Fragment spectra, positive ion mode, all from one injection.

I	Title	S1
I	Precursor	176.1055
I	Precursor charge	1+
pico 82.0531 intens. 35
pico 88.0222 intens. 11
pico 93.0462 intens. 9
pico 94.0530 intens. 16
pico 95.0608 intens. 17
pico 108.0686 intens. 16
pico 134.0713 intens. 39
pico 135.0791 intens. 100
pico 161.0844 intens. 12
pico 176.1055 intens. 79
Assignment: Low-mass fragments fit 134.0713 C7H8N3+. No confident formula. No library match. RT = 15 s

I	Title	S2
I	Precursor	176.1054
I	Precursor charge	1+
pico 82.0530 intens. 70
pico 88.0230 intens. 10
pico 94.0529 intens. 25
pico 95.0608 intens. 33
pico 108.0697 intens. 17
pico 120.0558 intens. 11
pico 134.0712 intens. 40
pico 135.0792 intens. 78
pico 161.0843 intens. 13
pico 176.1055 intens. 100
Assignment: Low-mass fragments fit 134.0712 C7H8N3+, 120.0558 C6H6N3+. No confident formula. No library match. RT = 9 s

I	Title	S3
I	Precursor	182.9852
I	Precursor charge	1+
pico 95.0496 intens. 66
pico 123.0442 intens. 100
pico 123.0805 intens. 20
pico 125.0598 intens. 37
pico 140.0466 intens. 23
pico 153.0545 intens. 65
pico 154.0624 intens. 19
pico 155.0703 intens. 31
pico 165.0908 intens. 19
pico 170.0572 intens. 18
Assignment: Likely iron adduct ion: FeC5H7N2O2+. A better scan would help confirm this. RT = 9 s

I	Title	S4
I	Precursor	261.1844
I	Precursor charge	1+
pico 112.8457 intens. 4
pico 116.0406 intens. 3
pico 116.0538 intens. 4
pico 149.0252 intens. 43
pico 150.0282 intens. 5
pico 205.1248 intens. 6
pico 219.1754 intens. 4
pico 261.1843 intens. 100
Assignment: Best ion formula, uncertain: C17H25O2+. This spectrum alone may not be enough to confirm it. RT = 4 s

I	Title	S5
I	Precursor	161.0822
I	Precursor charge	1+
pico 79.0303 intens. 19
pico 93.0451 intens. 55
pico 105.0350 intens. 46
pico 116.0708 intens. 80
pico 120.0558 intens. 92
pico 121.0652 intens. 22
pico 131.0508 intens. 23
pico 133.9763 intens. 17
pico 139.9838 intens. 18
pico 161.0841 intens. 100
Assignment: Low-mass fragments fit 121.0652 C8H9O+, 120.0558 C6H6N3+, 93.0451 C5H5N2+. No confident formula. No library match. RT = 4 s

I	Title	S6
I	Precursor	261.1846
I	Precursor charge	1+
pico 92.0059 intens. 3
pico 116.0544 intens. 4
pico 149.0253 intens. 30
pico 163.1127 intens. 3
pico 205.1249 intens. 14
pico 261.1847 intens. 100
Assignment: Best ion formula, uncertain: C17H25O2+. A better scan would help confirm this. RT = 10 s

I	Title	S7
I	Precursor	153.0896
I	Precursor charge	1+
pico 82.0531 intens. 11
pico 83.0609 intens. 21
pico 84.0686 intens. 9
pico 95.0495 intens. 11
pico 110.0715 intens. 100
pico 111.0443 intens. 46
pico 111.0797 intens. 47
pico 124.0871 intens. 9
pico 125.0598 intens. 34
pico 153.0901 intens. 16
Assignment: Neutral losses: C2H4 to 125.0598, C2H2O to 111.0797. Low-mass fragments fit 125.0598 C7H9O2+, 124.0871 C6H10N3+, 111.0443 C6H7O2+, 110.0715 C5H8N3+, 95.0495 C6H7O+, 83.0609 C4H7N2+. No confident formula. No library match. RT = 11 s

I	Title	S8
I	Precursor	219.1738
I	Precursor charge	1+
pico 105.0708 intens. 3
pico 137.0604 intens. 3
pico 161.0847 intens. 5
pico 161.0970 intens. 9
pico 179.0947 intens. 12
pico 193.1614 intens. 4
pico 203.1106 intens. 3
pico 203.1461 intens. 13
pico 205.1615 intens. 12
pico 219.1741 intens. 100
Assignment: The ion is C15H23O+. A better scan would help confirm this. RT = 11 s

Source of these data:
Listed for the study as a whole: Homo sapiens, environmental samples
Instrument: Orbitrap (Q-Exactive)
Study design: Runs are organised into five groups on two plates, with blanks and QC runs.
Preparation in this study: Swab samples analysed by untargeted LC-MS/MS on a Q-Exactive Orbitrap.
Material: swab
